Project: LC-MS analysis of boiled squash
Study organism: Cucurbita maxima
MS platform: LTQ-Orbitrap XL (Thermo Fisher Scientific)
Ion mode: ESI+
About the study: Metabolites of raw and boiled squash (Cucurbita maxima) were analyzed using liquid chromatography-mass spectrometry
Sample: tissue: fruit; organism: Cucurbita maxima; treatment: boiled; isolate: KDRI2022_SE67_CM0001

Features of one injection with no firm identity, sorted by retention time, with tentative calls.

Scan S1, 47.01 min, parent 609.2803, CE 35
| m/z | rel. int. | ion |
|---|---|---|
| 174.090 | 3 |  |
| 195.079 | 15 | C14H11O+ |
| 236.223 | 10 |  |
| 365.226 | 14 |  |
| 366.260 | 4 |  |
| 368.171 | 11 | C18H26NO7+ |
| 395.247 | 23 |  |
| 397.195 | 100 |  |
| 398.280 | 22 |  |
| 436.209 | 13 |  |
| 448.194 | 88 |  |
| 449.218 | 21 |  |
| 577.304 | 24 |  |
| 578.380 | 8 |  |
| 592.229 | 3 |  |
-> Tentatively Reserpine, COC(=O)C1C2CC3c4[nH]c5cc(OC)ccc5c4CCN3CC2CC(OC(=O)c2cc(OC)c(OC)c(OC)c2)C1OC or a related isomer (C33H40N2O9, [M+H]+). This scan alone may not settle the call. Confidence 0.69.
Candidates for C33H40N2O9 [M+H]+, with the chance of each: Reserpine, COC(=O)C1C2CC3c4[nH]c5cc(OC)ccc5c4CCN3CC2CC(OC(=O)c2cc(OC)c(OC)c(OC)c2)C1OC, p=0.45; Methoserpidine, COC(=O)C1C2CC3c4[nH]c5ccc(OC)cc5c4CCN3CC2CC(OC(=O)c2cc(OC)c(OC)c(OC)c2)C1OC, p=0.15; other, p=0.40

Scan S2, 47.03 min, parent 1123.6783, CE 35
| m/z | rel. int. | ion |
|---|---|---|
| 863.487 | 3 |  |
| 994.547 | 8 | C54H77N5NaO11+ (loss of C6H15N3) |
| 995.507 | 4 |  |
| 1037.587 | 4 | C56H82N6NaO11+ (loss of C4H10N2) |
| 1038.534 | 4 |  |
| 1065.590 | 100 | C56H82N8NaO11+ (loss of C4H10) |
| 1066.625 | 59 | C57H85N7NaO11+ (loss of C3H7N) |
| 1067.756 | 9 |  |
| 1095.566 | 3 |  |
| 1105.606 | 23 |  |
| 1106.647 | 16 | C60H89N7NaO11+ (loss of NH3) |
-> C60H92N8NaO11+; most likely C60H92N8O11 as [M+Na]+. No structure assigned. This scan alone may not settle the call. Confidence 0.81.
Candidates for C60H92N8O11 [M+Na]+, with the chance of each: Aureobasidin A, CCC(C)C1NC(=O)C2CCCN2C(=O)C(Cc2ccccc2)N(C)C(=O)C(Cc2ccccc2)NC(=O)C(C(C)C)N(C)C(=O)C(C(C)CC)OC(=O)C(C(C)(C)O)N(C)C(=O)C(CC(C)C)NC(=O)C(C(C)C)N(C)C1=O, p=0.29; other, p=0.71

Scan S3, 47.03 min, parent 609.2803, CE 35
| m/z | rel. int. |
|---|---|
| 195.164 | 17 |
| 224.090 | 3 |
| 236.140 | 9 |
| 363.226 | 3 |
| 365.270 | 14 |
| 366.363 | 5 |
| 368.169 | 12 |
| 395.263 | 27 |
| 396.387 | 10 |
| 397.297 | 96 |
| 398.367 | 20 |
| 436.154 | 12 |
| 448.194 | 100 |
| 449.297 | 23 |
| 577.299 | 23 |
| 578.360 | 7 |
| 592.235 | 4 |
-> Ion formula probably C33H41N2O9+. This scan alone may not settle the call.

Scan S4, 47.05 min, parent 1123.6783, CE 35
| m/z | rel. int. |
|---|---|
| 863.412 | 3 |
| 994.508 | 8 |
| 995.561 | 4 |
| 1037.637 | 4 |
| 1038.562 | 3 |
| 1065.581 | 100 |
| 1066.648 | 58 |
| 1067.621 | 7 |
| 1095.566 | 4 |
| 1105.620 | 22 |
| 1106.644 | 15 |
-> Ion formula probably C60H92N8NaO11+. This scan alone may not settle the call. Much of the strong signal is not assigned to this ion.

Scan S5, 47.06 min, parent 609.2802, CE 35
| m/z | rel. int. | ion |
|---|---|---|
| 174.131 | 4 |  |
| 195.086 | 20 | C7H15O6+ |
| 224.131 | 3 |  |
| 236.123 | 9 |  |
| 363.264 | 3 |  |
| 365.228 | 13 |  |
| 366.317 | 4 |  |
| 368.148 | 10 | C21H22NO5+ |
| 395.251 | 32 |  |
| 396.364 | 12 |  |
| 397.270 | 100 |  |
| 398.285 | 22 | C29H36N+ |
| 434.265 | 4 |  |
| 436.188 | 12 |  |
| 448.257 | 97 |  |
| 449.211 | 23 |  |
| 577.230 | 25 |  |
| 578.388 | 7 |  |
| 591.206 | 3 |  |
| 592.335 | 5 |  |
-> Ion formula probably C33H41N2O9+. This scan alone may not settle the call. Confidence 0.77.

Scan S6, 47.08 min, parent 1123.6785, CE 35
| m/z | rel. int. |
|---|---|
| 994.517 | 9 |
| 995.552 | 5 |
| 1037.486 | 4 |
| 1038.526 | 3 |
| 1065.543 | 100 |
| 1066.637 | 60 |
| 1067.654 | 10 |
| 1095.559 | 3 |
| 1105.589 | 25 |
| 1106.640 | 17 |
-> Ion formula probably C60H92N8NaO11+. This scan alone may not settle the call. Much of the strong signal is not assigned to this ion.

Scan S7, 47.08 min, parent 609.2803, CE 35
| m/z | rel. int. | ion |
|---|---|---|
| 195.073 | 17 |  |
| 236.133 | 9 |  |
| 363.239 | 3 |  |
| 365.230 | 15 |  |
| 366.251 | 6 |  |
| 368.228 | 10 |  |
| 395.231 | 25 |  |
| 397.157 | 100 | C18H25N2O8+ |
| 398.293 | 22 |  |
| 436.227 | 12 | C30H30NO2+ (loss of C3H11NO7) |
| 448.220 | 91 |  |
| 449.251 | 22 |  |
| 577.287 | 23 |  |
| 578.285 | 9 |  |
| 591.184 | 3 |  |
| 592.358 | 4 |  |
-> [M+H]+ of C33H40N2O9; best candidate, uncertain: Reserpine, COC(=O)C1C2CC3c4[nH]c5cc(OC)ccc5c4CCN3CC2CC(OC(=O)c2cc(OC)c(OC)c(OC)c2)C1OC. This scan alone may not settle the call. Confidence 0.54.
Candidates for C33H40N2O9 [M+H]+, with the chance of each: Reserpine, COC(=O)C1C2CC3c4[nH]c5cc(OC)ccc5c4CCN3CC2CC(OC(=O)c2cc(OC)c(OC)c(OC)c2)C1OC, p=0.54; Methoserpidine, COC(=O)C1C2CC3c4[nH]c5ccc(OC)cc5c4CCN3CC2CC(OC(=O)c2cc(OC)c(OC)c(OC)c2)C1OC, p=0.05; other, p=0.41

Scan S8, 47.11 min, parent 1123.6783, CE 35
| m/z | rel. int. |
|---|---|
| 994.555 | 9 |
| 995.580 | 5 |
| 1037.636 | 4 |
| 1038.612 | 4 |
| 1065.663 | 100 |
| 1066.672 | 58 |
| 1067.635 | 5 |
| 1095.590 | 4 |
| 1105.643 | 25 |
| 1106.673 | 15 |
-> C60H92N8NaO11+; most likely C60H92N8O11 as [M+Na]+. No structure assigned. This scan alone may not settle the call. Confidence 0.79.
Candidates for C60H92N8O11 [M+Na]+, with the chance of each: Aureobasidin A, CCC(C)C1NC(=O)C2CCCN2C(=O)C(Cc2ccccc2)N(C)C(=O)C(Cc2ccccc2)NC(=O)C(C(C)C)N(C)C(=O)C(C(C)CC)OC(=O)C(C(C)(C)O)N(C)C(=O)C(CC(C)C)NC(=O)C(C(C)C)N(C)C1=O, p=0.26; other, p=0.74

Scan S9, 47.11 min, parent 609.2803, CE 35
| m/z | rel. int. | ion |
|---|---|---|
| 174.125 | 3 |  |
| 195.044 | 18 | C13H7O2+ |
| 236.114 | 8 | C9H18NO6+ |
| 365.206 | 15 | C19H29N2O5+ |
| 366.378 | 4 |  |
| 368.197 | 11 |  |
| 395.269 | 28 | C25H35N2O2+ |
| 397.140 | 100 | C21H21N2O6+ |
| 398.254 | 22 |  |
| 434.149 | 3 |  |
| 436.257 | 11 |  |
| 448.234 | 94 | C24H34NO7+ (loss of C9H7NO2) |
| 449.238 | 20 |  |
| 577.272 | 22 |  |
| 578.269 | 8 |  |
| 592.264 | 4 |  |
-> Tentatively Reserpine, COC(=O)C1C2CC3c4[nH]c5cc(OC)ccc5c4CCN3CC2CC(OC(=O)c2cc(OC)c(OC)c(OC)c2)C1OC or a related isomer (C33H40N2O9, [M+H]+). This scan alone may not settle the call. Confidence 0.67.
Candidates for C33H40N2O9 [M+H]+, with the chance of each: Reserpine, COC(=O)C1C2CC3c4[nH]c5cc(OC)ccc5c4CCN3CC2CC(OC(=O)c2cc(OC)c(OC)c(OC)c2)C1OC, p=0.45; Methoserpidine, COC(=O)C1C2CC3c4[nH]c5ccc(OC)cc5c4CCN3CC2CC(OC(=O)c2cc(OC)c(OC)c(OC)c2)C1OC, p=0.15; other, p=0.40

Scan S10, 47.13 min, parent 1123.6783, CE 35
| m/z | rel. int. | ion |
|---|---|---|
| 863.477 | 4 |  |
| 994.509 | 7 |  |
| 995.631 | 5 |  |
| 1037.565 | 4 | C54H78N8NaO11+ (loss of C6H14) |
| 1038.519 | 3 |  |
| 1065.604 | 100 | C56H82N8NaO11+ (loss of C4H10) |
| 1066.631 | 58 |  |
| 1067.635 | 10 |  |
| 1095.524 | 4 |  |
| 1105.560 | 22 |  |
| 1106.624 | 16 |  |
| 1107.741 | 3 |  |
-> Tentatively Aureobasidin A, CCC(C)C1NC(=O)C2CCCN2C(=O)C(Cc2ccccc2)N(C)C(=O)C(Cc2ccccc2)NC(=O)C(C(C)C)N(C)C(=O)C(C(C)CC)OC(=O)C(C(C)(C)O)N(C)C(=O)C(CC(C)C)NC(=O)C(C(C)C)N(C)C1=O or a related isomer (C60H92N8O11, [M+Na]+). This scan alone may not settle the call. Confidence 0.66.
Candidates for C60H92N8O11 [M+Na]+, with the chance of each: Aureobasidin A, CCC(C)C1NC(=O)C2CCCN2C(=O)C(Cc2ccccc2)N(C)C(=O)C(Cc2ccccc2)NC(=O)C(C(C)C)N(C)C(=O)C(C(C)CC)OC(=O)C(C(C)(C)O)N(C)C(=O)C(CC(C)C)NC(=O)C(C(C)C)N(C)C1=O, p=0.14; other, p=0.86

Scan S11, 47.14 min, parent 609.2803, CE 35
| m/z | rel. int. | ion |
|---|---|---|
| 195.081 | 17 | C14H11O+ |
| 224.131 | 3 |  |
| 236.173 | 8 |  |
| 363.290 | 3 |  |
| 365.174 | 14 |  |
| 366.294 | 5 |  |
| 368.199 | 11 | C26H26NO+ |
| 395.210 | 24 |  |
| 397.208 | 100 |  |
| 398.242 | 22 |  |
| 434.227 | 3 |  |
| 436.115 | 13 |  |
| 448.231 | 98 |  |
| 449.257 | 21 |  |
| 577.289 | 23 |  |
| 578.283 | 9 |  |
| 591.261 | 3 |  |
| 592.286 | 4 |  |
-> [M+H]+ of C33H40N2O9; best candidate, uncertain: Reserpine, COC(=O)C1C2CC3c4[nH]c5cc(OC)ccc5c4CCN3CC2CC(OC(=O)c2cc(OC)c(OC)c(OC)c2)C1OC. Confidence 0.56.
Candidates for C33H40N2O9 [M+H]+, with the chance of each: Reserpine, COC(=O)C1C2CC3c4[nH]c5cc(OC)ccc5c4CCN3CC2CC(OC(=O)c2cc(OC)c(OC)c(OC)c2)C1OC, p=0.56; other, p=0.44

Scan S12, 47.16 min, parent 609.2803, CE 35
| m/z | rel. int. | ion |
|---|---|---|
| 195.069 | 19 |  |
| 224.250 | 4 |  |
| 236.208 | 9 |  |
| 348.305 | 3 |  |
| 363.213 | 4 |  |
| 365.288 | 13 |  |
| 366.248 | 5 |  |
| 368.235 | 9 | C27H30N+ |
| 395.298 | 31 |  |
| 397.293 | 95 | C30H37+ |
| 398.318 | 23 |  |
| 436.212 | 13 | C26H30NO5+ (loss of C7H11NO4) |
| 448.222 | 100 |  |
| 449.250 | 22 |  |
| 577.301 | 20 |  |
| 578.290 | 8 |  |
| 591.291 | 3 |  |
-> Tentatively Reserpine, COC(=O)C1C2CC3c4[nH]c5cc(OC)ccc5c4CCN3CC2CC(OC(=O)c2cc(OC)c(OC)c(OC)c2)C1OC or a related isomer (C33H40N2O9, [M+H]+). This scan alone may not settle the call. Confidence 0.56.
Candidates for C33H40N2O9 [M+H]+, with the chance of each: Reserpine, COC(=O)C1C2CC3c4[nH]c5cc(OC)ccc5c4CCN3CC2CC(OC(=O)c2cc(OC)c(OC)c(OC)c2)C1OC, p=0.40; Methoserpidine, COC(=O)C1C2CC3c4[nH]c5ccc(OC)cc5c4CCN3CC2CC(OC(=O)c2cc(OC)c(OC)c(OC)c2)C1OC, p=0.10; other, p=0.50

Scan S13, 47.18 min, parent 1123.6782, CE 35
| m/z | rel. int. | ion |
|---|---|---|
| 863.509 | 3 |  |
| 994.538 | 8 |  |
| 995.536 | 4 |  |
| 1037.594 | 4 |  |
| 1065.621 | 100 | C58H86N6NaO11+ (loss of C2H6N2) |
| 1066.609 | 56 |  |
| 1067.679 | 10 |  |
| 1095.595 | 4 |  |
| 1105.688 | 22 |  |
| 1106.649 | 15 | C60H89N7NaO11+ (loss of NH3) |
-> Tentatively Aureobasidin A, CCC(C)C1NC(=O)C2CCCN2C(=O)C(Cc2ccccc2)N(C)C(=O)C(Cc2ccccc2)NC(=O)C(C(C)C)N(C)C(=O)C(C(C)CC)OC(=O)C(C(C)(C)O)N(C)C(=O)C(CC(C)C)NC(=O)C(C(C)C)N(C)C1=O or a related isomer (C60H92N8O11, [M+Na]+). This scan alone may not settle the call. Confidence 0.67.
Candidates for C60H92N8O11 [M+Na]+, with the chance of each: Aureobasidin A, CCC(C)C1NC(=O)C2CCCN2C(=O)C(Cc2ccccc2)N(C)C(=O)C(Cc2ccccc2)NC(=O)C(C(C)C)N(C)C(=O)C(C(C)CC)OC(=O)C(C(C)(C)O)N(C)C(=O)C(CC(C)C)NC(=O)C(C(C)C)N(C)C1=O, p=0.14; other, p=0.86

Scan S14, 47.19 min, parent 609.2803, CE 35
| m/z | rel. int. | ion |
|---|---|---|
| 195.100 | 18 | C11H15O3+ |
| 224.114 | 3 |  |
| 236.141 | 8 | C17H18N+ |
| 363.236 | 3 |  |
| 365.237 | 15 |  |
| 366.288 | 5 |  |
| 368.245 | 12 | C20H34NO5+ |
| 395.214 | 26 | C27H27N2O+ |
| 397.291 | 93 | C30H37+ |
| 398.234 | 24 | C24H32NO4+ |
| 434.166 | 3 |  |
| 436.191 | 12 |  |
| 448.224 | 100 |  |
| 449.192 | 20 |  |
| 577.254 | 24 | C32H37N2O8+ (loss of CH4O) |
| 578.367 | 7 |  |
-> Tentatively Reserpine, COC(=O)C1C2CC3c4[nH]c5cc(OC)ccc5c4CCN3CC2CC(OC(=O)c2cc(OC)c(OC)c(OC)c2)C1OC or a related isomer (C33H40N2O9, [M+H]+). This scan alone may not settle the call. Confidence 0.56.
Candidates for C33H40N2O9 [M+H]+, with the chance of each: Reserpine, COC(=O)C1C2CC3c4[nH]c5cc(OC)ccc5c4CCN3CC2CC(OC(=O)c2cc(OC)c(OC)c(OC)c2)C1OC, p=0.40; Methoserpidine, COC(=O)C1C2CC3c4[nH]c5ccc(OC)cc5c4CCN3CC2CC(OC(=O)c2cc(OC)c(OC)c(OC)c2)C1OC, p=0.10; other, p=0.50

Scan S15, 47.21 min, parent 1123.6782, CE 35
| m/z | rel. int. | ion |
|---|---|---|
| 994.649 | 9 |  |
| 995.624 | 4 |  |
| 1037.613 | 4 |  |
| 1065.664 | 100 |  |
| 1066.645 | 60 | C59H89N5NaO11+ (loss of CH3N3) |
| 1067.624 | 9 |  |
| 1095.696 | 4 |  |
| 1105.637 | 25 |  |
| 1106.614 | 16 |  |
-> Tentatively Aureobasidin A, CCC(C)C1NC(=O)C2CCCN2C(=O)C(Cc2ccccc2)N(C)C(=O)C(Cc2ccccc2)NC(=O)C(C(C)C)N(C)C(=O)C(C(C)CC)OC(=O)C(C(C)(C)O)N(C)C(=O)C(CC(C)C)NC(=O)C(C(C)C)N(C)C1=O or a related isomer (C60H92N8O11, [M+Na]+). This scan alone may not settle the call. Confidence 0.66.
Candidates for C60H92N8O11 [M+Na]+, with the chance of each: Aureobasidin A, CCC(C)C1NC(=O)C2CCCN2C(=O)C(Cc2ccccc2)N(C)C(=O)C(Cc2ccccc2)NC(=O)C(C(C)C)N(C)C(=O)C(C(C)CC)OC(=O)C(C(C)(C)O)N(C)C(=O)C(CC(C)C)NC(=O)C(C(C)C)N(C)C1=O, p=0.14; other, p=0.86
